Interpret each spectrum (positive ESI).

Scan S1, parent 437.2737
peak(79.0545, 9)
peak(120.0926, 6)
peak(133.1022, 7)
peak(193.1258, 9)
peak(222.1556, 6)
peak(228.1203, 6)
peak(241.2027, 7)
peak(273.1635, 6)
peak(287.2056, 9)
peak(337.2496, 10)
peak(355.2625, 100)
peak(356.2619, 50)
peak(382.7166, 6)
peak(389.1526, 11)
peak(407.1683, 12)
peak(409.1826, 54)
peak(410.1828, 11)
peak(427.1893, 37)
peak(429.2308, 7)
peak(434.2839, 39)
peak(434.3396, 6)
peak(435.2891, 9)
Ion formula probably C25H41O4S+. A better scan would help confirm this. Some main peaks are unassigned, so the spectrum may be mixed. Retention time: 294 s.

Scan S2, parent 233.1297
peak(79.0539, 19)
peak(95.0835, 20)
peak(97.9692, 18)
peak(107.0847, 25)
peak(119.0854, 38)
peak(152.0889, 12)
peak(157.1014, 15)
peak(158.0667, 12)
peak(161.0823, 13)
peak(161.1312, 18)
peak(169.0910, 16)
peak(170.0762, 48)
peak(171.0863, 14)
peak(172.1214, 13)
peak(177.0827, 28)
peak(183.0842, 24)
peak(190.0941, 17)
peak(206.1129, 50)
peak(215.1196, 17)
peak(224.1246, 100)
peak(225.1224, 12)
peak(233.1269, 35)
Losses from the precursor: H2O to 215.1196. By mass alone: 157.1014 C12H13+, 119.0854 C9H11+, 107.0847 C8H11+, 79.0539 C6H7+. Formula: undetermined. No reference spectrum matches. Retention time: 294 s.

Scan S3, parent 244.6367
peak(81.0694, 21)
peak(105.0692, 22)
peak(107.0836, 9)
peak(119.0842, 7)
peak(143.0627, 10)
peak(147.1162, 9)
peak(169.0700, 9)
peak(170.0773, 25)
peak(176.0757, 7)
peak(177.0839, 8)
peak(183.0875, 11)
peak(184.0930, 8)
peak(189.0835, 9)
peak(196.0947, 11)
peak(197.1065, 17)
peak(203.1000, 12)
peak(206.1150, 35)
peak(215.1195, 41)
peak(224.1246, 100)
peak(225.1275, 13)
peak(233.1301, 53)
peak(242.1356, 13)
Formula: undetermined. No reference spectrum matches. Retention time: 296 s.

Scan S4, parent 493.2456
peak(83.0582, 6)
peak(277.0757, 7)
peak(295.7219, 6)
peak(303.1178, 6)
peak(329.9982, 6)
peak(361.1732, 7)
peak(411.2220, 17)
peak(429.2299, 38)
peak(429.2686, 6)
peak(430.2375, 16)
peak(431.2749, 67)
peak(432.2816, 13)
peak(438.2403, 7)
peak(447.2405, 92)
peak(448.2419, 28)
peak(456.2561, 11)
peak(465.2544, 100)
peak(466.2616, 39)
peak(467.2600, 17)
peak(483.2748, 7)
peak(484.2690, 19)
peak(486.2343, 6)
Ion formula probably C27H33N4O5+. A better scan would help confirm this. Retention time: 296 s.

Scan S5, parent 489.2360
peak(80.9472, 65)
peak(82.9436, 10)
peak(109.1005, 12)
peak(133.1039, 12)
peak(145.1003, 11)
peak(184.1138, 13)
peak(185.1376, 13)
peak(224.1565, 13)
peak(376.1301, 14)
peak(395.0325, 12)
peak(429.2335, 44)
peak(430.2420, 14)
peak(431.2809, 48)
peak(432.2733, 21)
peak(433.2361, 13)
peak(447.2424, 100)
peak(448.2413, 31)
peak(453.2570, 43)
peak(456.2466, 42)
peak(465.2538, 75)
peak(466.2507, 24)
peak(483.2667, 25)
By mass alone: 145.1003 C11H13+, 109.1005 C8H13+. Formula: undetermined. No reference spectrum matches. Retention time: 298 s.

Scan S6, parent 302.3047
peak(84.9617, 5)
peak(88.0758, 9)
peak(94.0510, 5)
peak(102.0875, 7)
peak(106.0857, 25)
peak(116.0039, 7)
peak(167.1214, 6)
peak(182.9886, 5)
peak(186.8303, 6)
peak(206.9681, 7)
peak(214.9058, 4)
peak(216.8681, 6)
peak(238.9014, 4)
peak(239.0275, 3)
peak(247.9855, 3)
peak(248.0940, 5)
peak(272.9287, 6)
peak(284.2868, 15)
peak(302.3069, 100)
Composition C18H40NO2+; not identified further. Retention time: 305 s.

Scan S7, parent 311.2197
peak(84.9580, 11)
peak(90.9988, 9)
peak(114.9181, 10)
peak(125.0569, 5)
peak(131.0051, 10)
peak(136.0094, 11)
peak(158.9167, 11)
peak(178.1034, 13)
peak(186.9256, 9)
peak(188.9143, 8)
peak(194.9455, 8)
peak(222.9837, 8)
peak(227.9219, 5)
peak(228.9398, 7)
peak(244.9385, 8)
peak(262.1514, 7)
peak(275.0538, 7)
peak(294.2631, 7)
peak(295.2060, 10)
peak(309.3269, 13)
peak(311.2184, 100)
Ion formula probably C16H32NaO4+. Another ion of the same compound would help confirm this. Retention time: 313 s.

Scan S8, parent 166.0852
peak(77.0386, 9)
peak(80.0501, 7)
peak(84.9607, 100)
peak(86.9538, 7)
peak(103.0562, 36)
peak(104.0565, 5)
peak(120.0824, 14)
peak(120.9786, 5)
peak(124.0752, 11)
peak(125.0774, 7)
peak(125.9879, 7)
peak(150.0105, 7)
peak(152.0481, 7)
Ion formula probably C9H12NO2+. A better scan would help confirm this. Some main peaks are unassigned, so the spectrum may be mixed. Retention time: 321 s.

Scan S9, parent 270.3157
peak(85.0989, 1)
peak(95.0870, 1)
peak(100.1362, 1)
peak(102.1286, 2) <C6H16N+ (loss of C12H24)>
peak(103.1326, 1)
peak(111.1061, 1)
peak(120.0829, 1)
peak(127.0222, 1)
peak(151.1028, 1)
peak(158.1878, 1)
peak(179.0844, 1)
peak(182.9279, 1)
peak(184.2075, 1)
peak(185.2072, 1)
peak(186.2215, 26) <C12H28N+ (loss of C6H12)>
peak(187.2262, 5)
peak(197.0747, 1)
peak(238.9725, 1)
peak(270.3156, 100) <C18H40N+ precursor>
Composition C18H40N+; not identified further. A better scan would help confirm this. Retention time: 324 s.

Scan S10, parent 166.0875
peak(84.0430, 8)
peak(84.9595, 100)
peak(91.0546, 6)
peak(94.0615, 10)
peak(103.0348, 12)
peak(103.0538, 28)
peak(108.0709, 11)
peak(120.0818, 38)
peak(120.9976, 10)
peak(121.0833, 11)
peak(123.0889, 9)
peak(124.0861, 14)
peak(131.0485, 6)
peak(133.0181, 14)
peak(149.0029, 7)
Losses from the precursor: CH2O2 to 120.0818. By mass alone: 103.0538 C8H7+, 91.0546 C7H7+. Formula: undetermined. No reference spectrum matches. Retention time: 325 s.

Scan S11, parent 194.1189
peak(79.0535, 6) <C6H7+ (loss of C5H9NO2)>
peak(97.9902, 9)
peak(100.0755, 7) <C5H10NO+ (loss of C6H6O)>
peak(107.0490, 100) <C7H7O+ (loss of C4H9NO)>
peak(107.0856, 7) <C8H11+ (loss of C3H5NO2)>
peak(108.0530, 12)
peak(111.0551, 9)
peak(121.0202, 5)
peak(129.8848, 4)
peak(135.0437, 78) <C8H7O2+ (loss of C3H9N)>
peak(135.0919, 6)
peak(136.0474, 14)
peak(169.0362, 9)
peak(170.9564, 4)
Ion formula probably C11H16NO2+. Retention time: 343 s.

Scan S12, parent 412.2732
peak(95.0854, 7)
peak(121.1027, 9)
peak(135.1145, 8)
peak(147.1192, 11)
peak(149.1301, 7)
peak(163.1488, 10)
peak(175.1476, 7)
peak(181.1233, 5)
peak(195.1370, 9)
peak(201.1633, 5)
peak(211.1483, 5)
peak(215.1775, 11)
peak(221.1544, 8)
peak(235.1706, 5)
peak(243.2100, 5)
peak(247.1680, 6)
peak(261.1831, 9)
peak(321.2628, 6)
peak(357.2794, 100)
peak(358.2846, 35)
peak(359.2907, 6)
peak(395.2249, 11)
By mass alone: 163.1488 C12H19+, 95.0854 C7H11+. Formula: undetermined. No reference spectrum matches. Retention time: 358 s.

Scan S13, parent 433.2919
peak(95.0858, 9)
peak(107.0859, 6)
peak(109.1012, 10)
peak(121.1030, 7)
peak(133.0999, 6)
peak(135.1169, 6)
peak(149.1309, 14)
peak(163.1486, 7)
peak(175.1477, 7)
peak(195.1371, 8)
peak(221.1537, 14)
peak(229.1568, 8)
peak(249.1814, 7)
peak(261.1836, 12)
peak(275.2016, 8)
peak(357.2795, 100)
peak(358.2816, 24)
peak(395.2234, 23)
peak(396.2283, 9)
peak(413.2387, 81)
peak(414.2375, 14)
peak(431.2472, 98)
Composition C24H42NaO5+; not identified further. Another ion of the same compound would help confirm this. Some main peaks are unassigned, so the spectrum may be mixed. Retention time: 358 s.

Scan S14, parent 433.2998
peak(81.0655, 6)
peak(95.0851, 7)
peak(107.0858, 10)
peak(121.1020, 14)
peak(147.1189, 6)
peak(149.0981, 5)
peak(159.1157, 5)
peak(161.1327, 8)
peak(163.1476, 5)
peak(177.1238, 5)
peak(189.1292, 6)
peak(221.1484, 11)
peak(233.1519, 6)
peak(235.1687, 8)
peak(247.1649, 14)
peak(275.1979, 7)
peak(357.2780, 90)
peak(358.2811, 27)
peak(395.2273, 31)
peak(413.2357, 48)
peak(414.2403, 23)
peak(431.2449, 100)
By mass alone: 163.1476 C12H19+, 161.1327 C12H17+, 121.1020 C9H13+, 107.0858 C8H11+, 95.0851 C7H11+. Formula: undetermined. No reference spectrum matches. Retention time: 359 s.

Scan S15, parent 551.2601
peak(133.9827, 6)
peak(155.0862, 9) <C12H11+>
peak(158.9631, 12)
peak(167.0026, 7)
peak(211.0415, 6)
peak(235.1757, 9)
peak(326.0391, 8)
peak(400.1747, 5)
peak(413.2675, 5)
peak(431.2478, 7)
peak(437.2643, 100) <C26H38NaO4+ (loss of C4H2O4)>
peak(438.2663, 31)
peak(446.0573, 6)
peak(449.2510, 14)
peak(450.2507, 6)
peak(490.2129, 16)
peak(493.1942, 6)
peak(495.2162, 6)
peak(505.2585, 14) <C29H38NaO6+ (loss of CH2O2)>
peak(509.2157, 5) <C27H34NaO8+ (loss of C3H6)>
peak(516.2437, 6)
peak(535.1884, 7)
Ion formula probably C30H40NaO8+. A better scan would help confirm this. Retention time: 362 s.

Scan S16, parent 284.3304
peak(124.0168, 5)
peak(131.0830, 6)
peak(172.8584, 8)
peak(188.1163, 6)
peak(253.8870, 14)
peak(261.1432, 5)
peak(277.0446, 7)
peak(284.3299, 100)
Ion formula probably C19H42N+. A better scan would help confirm this. Retention time: 372 s.

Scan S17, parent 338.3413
peak(81.0692, 38) <C6H9+>
peak(83.0859, 89) <C6H11+>
peak(85.0998, 29)
peak(86.0612, 30)
peak(93.0704, 42) <C7H9+>
peak(95.0863, 75) <C7H11+>
peak(97.0648, 40) <C6H9O+>
peak(97.1004, 100) <C7H13+>
peak(100.0749, 33) <C5H10NO+>
peak(109.1003, 50) <C8H13+>
peak(111.0795, 42) <C7H11O+>
peak(111.1158, 43)
peak(114.0899, 20)
peak(121.1015, 51) <C9H13+>
peak(123.1163, 43) <C9H15+>
peak(125.0959, 49) <C8H13O+>
peak(128.1074, 41) <C7H14NO+>
peak(135.1144, 70)
peak(139.1095, 25)
peak(149.1329, 55) <C11H17+ (loss of C11H27NO)>
peak(163.1476, 24) <C12H19+ (loss of C10H25NO)>
peak(338.3443, 40) <C22H44NO+ precursor>
Ion C22H44NO+, likely [M+H]+ of C22H43NO; structure open. Likely class: Fatty Acyls. Retention time: 373 s.

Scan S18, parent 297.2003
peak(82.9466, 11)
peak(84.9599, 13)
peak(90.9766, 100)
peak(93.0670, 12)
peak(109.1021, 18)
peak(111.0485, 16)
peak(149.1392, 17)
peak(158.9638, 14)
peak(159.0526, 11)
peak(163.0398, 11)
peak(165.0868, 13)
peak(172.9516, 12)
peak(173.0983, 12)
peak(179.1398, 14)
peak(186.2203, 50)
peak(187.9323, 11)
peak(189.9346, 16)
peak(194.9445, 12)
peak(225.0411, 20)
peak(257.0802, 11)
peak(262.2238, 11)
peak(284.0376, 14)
By mass alone: 149.1392 C5H17N4O+, 109.1021 C8H13+. Formula: undetermined. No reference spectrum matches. Retention time: 375 s.

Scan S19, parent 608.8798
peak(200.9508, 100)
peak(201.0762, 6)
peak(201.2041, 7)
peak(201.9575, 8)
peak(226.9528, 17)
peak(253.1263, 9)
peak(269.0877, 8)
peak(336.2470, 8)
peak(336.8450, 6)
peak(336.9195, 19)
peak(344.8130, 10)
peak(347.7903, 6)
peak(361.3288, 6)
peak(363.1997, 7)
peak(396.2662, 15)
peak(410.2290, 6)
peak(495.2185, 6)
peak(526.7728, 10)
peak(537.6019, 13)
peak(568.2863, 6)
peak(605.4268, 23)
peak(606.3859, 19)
Reads as inorganic or metal-containing ion. A better scan would help confirm this. Retention time: 392 s.

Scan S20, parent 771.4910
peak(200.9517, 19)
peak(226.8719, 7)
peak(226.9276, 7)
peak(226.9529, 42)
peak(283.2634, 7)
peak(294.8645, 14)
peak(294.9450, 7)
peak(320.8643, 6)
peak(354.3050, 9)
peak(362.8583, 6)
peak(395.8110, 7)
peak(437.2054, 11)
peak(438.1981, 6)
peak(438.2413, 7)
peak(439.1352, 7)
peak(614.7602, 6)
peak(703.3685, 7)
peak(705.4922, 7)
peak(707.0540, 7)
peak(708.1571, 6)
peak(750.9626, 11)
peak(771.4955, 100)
Ion formula probably C40H72N2O10P+. A better scan would help confirm this. Retention time: 395 s.

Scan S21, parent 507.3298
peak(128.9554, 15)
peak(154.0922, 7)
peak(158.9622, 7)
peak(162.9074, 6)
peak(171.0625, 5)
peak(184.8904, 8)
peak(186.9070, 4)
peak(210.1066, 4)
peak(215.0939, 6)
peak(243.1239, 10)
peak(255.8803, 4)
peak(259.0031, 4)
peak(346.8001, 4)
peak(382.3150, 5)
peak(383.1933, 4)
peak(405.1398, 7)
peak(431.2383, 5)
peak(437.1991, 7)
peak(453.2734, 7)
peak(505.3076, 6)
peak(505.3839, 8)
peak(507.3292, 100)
Ion formula probably C29H47O7+. A better scan would help confirm this. Retention time: 398 s.

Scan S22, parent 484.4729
peak(88.0745, 8)
peak(100.1142, 10)
peak(102.0895, 10)
peak(168.9465, 9)
peak(222.9129, 9)
peak(227.2068, 11)
peak(228.2314, 68) <C14H30NO+>
peak(229.2376, 19)
peak(243.1619, 9)
peak(246.2377, 17)
peak(247.2062, 10) <C17H27O+>
peak(255.2317, 35) <C16H31O2+>
peak(256.2638, 42) <C16H34NO+>
peak(283.2622, 100) <C18H35O2+>
peak(284.2729, 10)
peak(293.0096, 12)
peak(311.1969, 10)
peak(311.2956, 14) <C20H39O2+ (loss of C10H23NO)>
peak(437.2612, 14)
peak(437.3043, 14)
peak(445.0212, 11)
peak(481.5291, 10)
Ion formula probably C30H62NO3+. Retention time: 399 s.

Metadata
Sample origin: Cutibacterium acnes
MS platform: maXis
Medium: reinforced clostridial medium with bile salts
Material: bacterial culture
Method: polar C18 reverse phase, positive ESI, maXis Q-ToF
Time: 72 h anaerobic incubation
Strain: Propionibacterium acnes HL036PA1
Extract: methanol
Title: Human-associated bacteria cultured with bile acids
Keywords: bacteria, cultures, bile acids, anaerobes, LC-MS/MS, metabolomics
